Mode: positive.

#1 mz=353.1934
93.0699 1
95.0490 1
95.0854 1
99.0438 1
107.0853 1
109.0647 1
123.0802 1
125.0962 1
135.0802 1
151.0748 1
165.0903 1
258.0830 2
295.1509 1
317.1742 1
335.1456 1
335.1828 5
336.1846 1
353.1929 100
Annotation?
Ion C17H30NaO6+, likely [M+Na]+ of C17H30O6; structure open. Retention time: 190 s.
Peak formulas, by exact mass: m/z 353.1929 precursor; m/z 335.1828 C17H28NaO5+ (loss of H2O); m/z 295.1509 C14H24NaO5+ (loss of C3H6O); m/z 165.0903 C10H13O2+; m/z 151.0748 C9H11O2+; m/z 135.0802 C9H11O+; m/z 123.0802 C8H11O+; m/z 109.0647 C7H9O+; m/z 107.0853 C8H11+; m/z 99.0438 C5H7O2+; m/z 95.0854 C7H11+; m/z 95.0490 C6H7O+; m/z 93.0699 C7H9+

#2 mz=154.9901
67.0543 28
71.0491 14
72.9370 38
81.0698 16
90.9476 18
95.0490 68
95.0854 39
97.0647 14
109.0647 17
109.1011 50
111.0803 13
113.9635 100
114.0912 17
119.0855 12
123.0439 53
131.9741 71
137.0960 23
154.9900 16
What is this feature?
Reads as iron adduct ion (FeC4H7N2O+). A better scan would help confirm this. Retention time: 191 s.

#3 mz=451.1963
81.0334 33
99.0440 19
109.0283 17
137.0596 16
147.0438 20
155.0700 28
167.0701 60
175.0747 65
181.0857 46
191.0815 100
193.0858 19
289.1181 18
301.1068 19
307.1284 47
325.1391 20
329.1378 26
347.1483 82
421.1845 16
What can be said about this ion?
Ion C23H31O9+, likely [M+H]+ of C23H30O9; structure open. A better scan would help confirm this. Retention time: 192 s.
Peak formulas, by exact mass: m/z 421.1845 C22H29O8+ (loss of CH2O); m/z 347.1483 C19H23O6+; m/z 329.1378 C19H21O5+; m/z 301.1068 C17H17O5+; m/z 181.0857 C10H13O3+; m/z 175.0747 C11H11O2+; m/z 167.0701 C9H11O3+; m/z 155.0700 C8H11O3+; m/z 147.0438 C9H7O2+; m/z 137.0596 C8H9O2+; m/z 109.0283 C6H5O2+; m/z 99.0440 C5H7O2+; m/z 81.0334 C5H5O+

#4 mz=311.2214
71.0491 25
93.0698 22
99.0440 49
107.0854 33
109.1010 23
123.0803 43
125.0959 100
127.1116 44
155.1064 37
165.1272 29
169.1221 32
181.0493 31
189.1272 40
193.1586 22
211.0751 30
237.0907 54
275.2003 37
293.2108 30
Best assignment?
Tentatively the lipid FA 18:3;O2 (C18H30O4, [M+H]+). Retention time: 193 s.
Peak formulas, by exact mass: m/z 293.2108 C18H29O3+ (loss of H2O); m/z 275.2003 C18H27O2+ (loss of 2 H2O); m/z 193.1586 C13H21O+; m/z 169.1221 C10H17O2+; m/z 165.1272 C11H17O+; m/z 155.1064 C9H15O2+; m/z 127.1116 C8H15O+; m/z 123.0803 C8H11O+; m/z 109.1010 C8H13+; m/z 107.0854 C8H11+; m/z 99.0440 C5H7O2+; m/z 93.0698 C7H9+; m/z 71.0491 C4H7O+

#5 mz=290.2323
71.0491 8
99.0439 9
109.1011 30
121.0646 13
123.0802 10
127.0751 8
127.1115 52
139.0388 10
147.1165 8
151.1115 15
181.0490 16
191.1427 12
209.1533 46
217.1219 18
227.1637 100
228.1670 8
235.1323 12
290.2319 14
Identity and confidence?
Ion C15H32NO4+, likely [M+NH4]+ of C15H28O4; structure open. Retention time: 194 s.
Peak formulas, by exact mass: m/z 290.2319 precursor; m/z 227.1637 C13H23O3+ (loss of C2H9NO); m/z 209.1533 C13H21O2+ (loss of C2H11NO2); m/z 191.1427 C13H19O+ (loss of C2H13NO3); m/z 151.1115 C10H15O+; m/z 147.1165 C11H15+; m/z 127.1115 C8H15O+; m/z 127.0751 C7H11O2+; m/z 123.0802 C8H11O+; m/z 121.0646 C8H9O+; m/z 109.1011 C8H13+; m/z 99.0439 C5H7O2+; m/z 71.0491 C4H7O+

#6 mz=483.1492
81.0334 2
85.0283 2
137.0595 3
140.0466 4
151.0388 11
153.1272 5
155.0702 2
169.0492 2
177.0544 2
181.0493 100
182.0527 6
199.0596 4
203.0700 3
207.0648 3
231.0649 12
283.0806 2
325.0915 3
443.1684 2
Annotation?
[M+H]+ of C22H26O12; a weak lead is COc1cc(OC2OC(COC(=O)c3cc(OC)c(O)c(OC)c3)C(O)C(O)C2O)ccc1O or something close to it. Class: Tannins. Retention time: 194 s.
Peak formulas, by exact mass: m/z 231.0649 C13H11O4+; m/z 181.0493 C9H9O4+; m/z 153.1272 C10H17O+; m/z 151.0388 C8H7O3+
Possible structures for C22H26O12 [M+H]+ (probability): COc1cc(OC2OC(COC(=O)c3cc(OC)c(O)c(OC)c3)C(O)C(O)C2O)ccc1O (0.16); 4-Hydroxy-2-methoxyphenol 1-O-(6-O-syringoyl)glucoside, COc1cc(O)ccc1OC1OC(COC(=O)c2cc(OC)c(O)c(OC)c2)C(O)C(O)C1O (0.04); none of these (0.80)

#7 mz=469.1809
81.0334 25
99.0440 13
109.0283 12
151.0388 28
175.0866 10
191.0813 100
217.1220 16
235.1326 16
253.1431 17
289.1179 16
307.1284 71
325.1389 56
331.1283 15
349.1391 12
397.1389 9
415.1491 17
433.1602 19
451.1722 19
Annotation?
Tentative composition C21H29N2O10+. A better scan would help confirm this. Retention time: 194 s.
Peak formulas, by exact mass: m/z 433.1602 C21H25N2O8+ (loss of 2 H2O); m/z 415.1491 C21H23N2O7+ (loss of 3 H2O); m/z 397.1389 C21H21N2O6+ (loss of H8O4); m/z 349.1391 C17H21N2O6+; m/z 331.1283 C17H19N2O5+; m/z 325.1389 C15H21N2O6+; m/z 307.1284 C15H19N2O5+; m/z 289.1179 C15H17N2O4+; m/z 253.1431 C14H21O4+; m/z 235.1326 C14H19O3+; m/z 217.1220 C14H17O2+; m/z 191.0813 C10H11N2O2+; m/z 175.0866 C10H11N2O+; m/z 151.0388 C8H7O3+; m/z 109.0283 C6H5O2+; m/z 99.0440 C5H7O2+; m/z 81.0334 C5H5O+

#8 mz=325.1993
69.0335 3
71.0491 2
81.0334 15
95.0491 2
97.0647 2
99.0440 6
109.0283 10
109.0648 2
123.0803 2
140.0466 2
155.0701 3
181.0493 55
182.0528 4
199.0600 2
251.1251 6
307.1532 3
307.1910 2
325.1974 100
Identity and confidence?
Fragments with one fitting formula: 109.0283 C6H5O2+, 99.0440 C5H7O2+, 81.0334 C5H5O+, 69.0335 C4H5O+. Retention time: 198 s.

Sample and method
Source given for the study: built environment
Instrument: Q Exactive
Run details: extract: 50% ethanol; method: C18 positive ESI Q Exactive Plus
Project: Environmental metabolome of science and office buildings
Tags: built environment
MassIVE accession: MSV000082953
